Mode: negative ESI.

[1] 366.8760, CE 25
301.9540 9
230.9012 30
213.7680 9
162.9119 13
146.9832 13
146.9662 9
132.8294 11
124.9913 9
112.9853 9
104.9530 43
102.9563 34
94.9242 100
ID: Reads as inorganic or metal-containing ion. Retention time: 1260 s.

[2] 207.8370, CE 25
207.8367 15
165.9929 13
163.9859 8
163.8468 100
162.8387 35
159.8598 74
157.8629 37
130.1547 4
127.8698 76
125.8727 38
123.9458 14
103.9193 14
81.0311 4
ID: Reads as inorganic or metal-containing ion. Retention time: 1262 s.

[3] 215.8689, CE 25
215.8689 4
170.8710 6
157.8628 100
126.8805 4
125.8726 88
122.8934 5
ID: Reads as inorganic or metal-containing ion. Retention time: 1266 s.

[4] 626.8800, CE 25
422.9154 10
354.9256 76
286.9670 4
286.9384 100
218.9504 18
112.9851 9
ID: Reads as inorganic or metal-containing ion. Retention time: 1278 s.

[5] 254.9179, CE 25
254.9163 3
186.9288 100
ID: Reads as inorganic or metal-containing ion. Retention time: 1292 s.

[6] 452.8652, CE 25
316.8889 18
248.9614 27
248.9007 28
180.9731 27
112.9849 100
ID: Reads as inorganic or metal-containing ion. The spectrum may be mixed. Retention time: 1296 s.

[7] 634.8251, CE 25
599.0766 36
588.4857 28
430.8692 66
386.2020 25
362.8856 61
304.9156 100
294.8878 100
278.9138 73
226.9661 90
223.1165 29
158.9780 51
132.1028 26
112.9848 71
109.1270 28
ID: Reads as inorganic or metal-containing ion. Retention time: 1300 s.

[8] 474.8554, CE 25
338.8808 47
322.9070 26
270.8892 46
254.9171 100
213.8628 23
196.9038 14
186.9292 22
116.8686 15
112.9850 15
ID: Reads as inorganic or metal-containing ion. Retention time: 1300 s.

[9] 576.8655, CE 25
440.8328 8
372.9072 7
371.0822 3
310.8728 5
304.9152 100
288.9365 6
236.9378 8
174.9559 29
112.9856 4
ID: Reads as inorganic or metal-containing ion. Retention time: 1301 s.

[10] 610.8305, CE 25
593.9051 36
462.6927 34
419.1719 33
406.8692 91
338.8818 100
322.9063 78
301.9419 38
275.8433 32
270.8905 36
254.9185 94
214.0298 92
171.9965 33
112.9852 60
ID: Reads as inorganic or metal-containing ion. Retention time: 1302 s.

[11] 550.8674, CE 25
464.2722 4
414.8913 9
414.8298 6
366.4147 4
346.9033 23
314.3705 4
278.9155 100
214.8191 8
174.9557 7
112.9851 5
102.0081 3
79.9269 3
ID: Reads as inorganic or metal-containing ion. Retention time: 1302 s.

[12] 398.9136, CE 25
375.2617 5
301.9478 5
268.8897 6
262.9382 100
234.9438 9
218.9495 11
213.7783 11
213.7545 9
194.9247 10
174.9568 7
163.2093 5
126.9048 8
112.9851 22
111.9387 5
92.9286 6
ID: Reads as inorganic or metal-containing ion. Retention time: 1305 s.

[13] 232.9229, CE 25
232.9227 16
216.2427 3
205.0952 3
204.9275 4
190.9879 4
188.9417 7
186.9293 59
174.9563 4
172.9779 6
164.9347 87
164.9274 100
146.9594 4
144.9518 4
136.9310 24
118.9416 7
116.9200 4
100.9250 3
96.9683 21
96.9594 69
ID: Reads as inorganic or metal-containing ion. The spectrum may be mixed. Retention time: 1308 s.

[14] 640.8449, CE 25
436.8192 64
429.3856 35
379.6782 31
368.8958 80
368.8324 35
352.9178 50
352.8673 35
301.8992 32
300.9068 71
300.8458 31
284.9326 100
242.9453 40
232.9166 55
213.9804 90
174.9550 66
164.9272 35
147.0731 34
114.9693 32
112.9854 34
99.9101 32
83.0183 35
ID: Reads as inorganic or metal-containing ion. Retention time: 1308 s.

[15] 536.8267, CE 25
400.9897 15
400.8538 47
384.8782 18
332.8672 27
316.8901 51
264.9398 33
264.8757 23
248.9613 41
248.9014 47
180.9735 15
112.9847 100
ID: Reads as inorganic or metal-containing ion. Retention time: 1308 s.

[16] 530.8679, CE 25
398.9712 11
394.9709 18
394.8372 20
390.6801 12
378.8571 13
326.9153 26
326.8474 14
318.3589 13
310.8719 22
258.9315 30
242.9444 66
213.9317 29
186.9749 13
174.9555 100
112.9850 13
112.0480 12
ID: Reads as inorganic or metal-containing ion. Retention time: 1310 s.

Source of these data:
Organism: Homo sapiens
Mass spectrometer: ABI Sciex 6600 TripleTOF
This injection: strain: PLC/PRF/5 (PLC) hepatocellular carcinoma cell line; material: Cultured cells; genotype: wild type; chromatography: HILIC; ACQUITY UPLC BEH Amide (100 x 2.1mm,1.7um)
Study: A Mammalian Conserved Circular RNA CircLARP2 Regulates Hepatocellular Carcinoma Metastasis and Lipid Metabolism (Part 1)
